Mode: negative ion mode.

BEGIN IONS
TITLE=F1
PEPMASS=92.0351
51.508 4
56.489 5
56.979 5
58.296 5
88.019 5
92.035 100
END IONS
Tentative composition C2H6NO3-. A better scan would help confirm this. Observed at 22.6 min. Collision energy 53.

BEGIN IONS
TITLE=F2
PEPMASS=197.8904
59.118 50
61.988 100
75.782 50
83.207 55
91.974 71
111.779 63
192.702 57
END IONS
Likely inorganic or metal-containing ion. A better scan would help confirm this. (p = 0.78) The spectrum may be mixed. Observed at 22.8 min. Collision energy 53.

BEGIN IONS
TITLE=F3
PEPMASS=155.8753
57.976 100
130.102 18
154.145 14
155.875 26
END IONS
Likely inorganic or metal-containing ion. A better scan would help confirm this. (p = 0.78). Observed at 22.6 min. Collision energy 53.

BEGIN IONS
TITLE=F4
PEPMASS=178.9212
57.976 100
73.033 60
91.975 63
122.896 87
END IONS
Likely inorganic or metal-containing ion. A better scan would help confirm this. (p = 0.78). Observed at 22.7 min. Collision energy 53.

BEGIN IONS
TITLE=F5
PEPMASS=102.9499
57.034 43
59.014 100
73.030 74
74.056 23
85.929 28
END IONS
No confident match or formula. The spectrum may be mixed. Observed at 22.3 min. Collision energy 53.

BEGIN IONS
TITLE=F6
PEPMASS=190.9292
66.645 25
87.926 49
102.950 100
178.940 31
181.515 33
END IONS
Likely inorganic or metal-containing ion. A better scan would help confirm this. (p = 0.78). Observed at 22.3 min. Collision energy 53.

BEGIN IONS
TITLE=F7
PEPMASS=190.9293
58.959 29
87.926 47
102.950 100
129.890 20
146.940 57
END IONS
Likely inorganic or metal-containing ion. (p = 0.80). Observed at 22.6 min. Collision energy 53.

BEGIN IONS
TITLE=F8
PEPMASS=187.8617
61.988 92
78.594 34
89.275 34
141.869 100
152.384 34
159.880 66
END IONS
Likely inorganic or metal-containing ion. (p = 0.80). Observed at 22.7 min. Collision energy 53.

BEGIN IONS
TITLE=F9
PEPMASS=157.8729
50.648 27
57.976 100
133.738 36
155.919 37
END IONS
Likely inorganic or metal-containing ion. A better scan would help confirm this. (p = 0.78). Observed at 22.4 min. Collision energy 53.

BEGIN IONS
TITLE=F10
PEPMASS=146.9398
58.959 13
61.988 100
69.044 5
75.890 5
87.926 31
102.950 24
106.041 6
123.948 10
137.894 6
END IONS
Likely inorganic or metal-containing ion. (p = 0.80). Observed at 22.8 min. Collision energy 53.

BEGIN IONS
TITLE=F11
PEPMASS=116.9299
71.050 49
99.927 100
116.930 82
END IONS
Likely inorganic or metal-containing ion. A better scan would help confirm this. (p = 0.78) The spectrum may be mixed. Observed at 22.4 min. Collision energy 53.

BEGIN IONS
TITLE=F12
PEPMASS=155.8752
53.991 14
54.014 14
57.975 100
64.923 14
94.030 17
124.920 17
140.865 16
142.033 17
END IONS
Likely inorganic or metal-containing ion. A better scan would help confirm this. (p = 0.78). Observed at 22.2 min. Collision energy 53.

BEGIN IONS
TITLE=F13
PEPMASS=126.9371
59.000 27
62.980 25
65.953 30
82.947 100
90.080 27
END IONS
Likely inorganic or metal-containing ion. (p = 0.65). Observed at 22.7 min. Collision energy 53.

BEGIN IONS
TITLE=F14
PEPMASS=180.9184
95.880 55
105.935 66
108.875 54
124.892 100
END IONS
Likely inorganic or metal-containing ion. (p = 0.65) The spectrum may be mixed. Observed at 22.7 min. Collision energy 53.

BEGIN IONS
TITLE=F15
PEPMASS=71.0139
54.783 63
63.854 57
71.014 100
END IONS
Tentative composition C3H3O2-. This ion alone may not settle the call. Observed at 22.6 min. Collision energy 53.

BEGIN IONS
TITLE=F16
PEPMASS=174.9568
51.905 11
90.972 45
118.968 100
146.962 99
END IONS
Reads as calcium adduct ion (CaC3H3O6-). (p = 0.89). Observed at 22.2 min. Collision energy 53.

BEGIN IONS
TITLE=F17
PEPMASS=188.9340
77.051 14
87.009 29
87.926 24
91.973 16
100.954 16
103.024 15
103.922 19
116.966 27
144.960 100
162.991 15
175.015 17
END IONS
Likely inorganic or metal-containing ion. (p = 0.80) The spectrum may be mixed. Observed at 22.9 min. Collision energy 53.

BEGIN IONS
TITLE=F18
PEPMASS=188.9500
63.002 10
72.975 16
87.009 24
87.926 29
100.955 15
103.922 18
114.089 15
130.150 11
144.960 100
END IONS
Likely inorganic or metal-containing ion. (p = 0.80). Observed at 22.9 min. Collision energy 53.

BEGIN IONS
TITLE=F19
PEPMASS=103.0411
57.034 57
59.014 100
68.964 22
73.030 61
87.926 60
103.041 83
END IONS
Unknown. Observed at 22.9 min. Collision energy 53.

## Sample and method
Organism or sample type: Rattus norvegicus
Mass spectrometer: Thermo Q Exactive Orbitrap
Study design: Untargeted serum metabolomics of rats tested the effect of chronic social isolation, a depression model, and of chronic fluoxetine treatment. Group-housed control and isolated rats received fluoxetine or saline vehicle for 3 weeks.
Material: serum
Treatment: fluoxetine
Time: 3 weeks treatment
Health: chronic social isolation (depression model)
Dose: 15 mg/kg/day
Dataset: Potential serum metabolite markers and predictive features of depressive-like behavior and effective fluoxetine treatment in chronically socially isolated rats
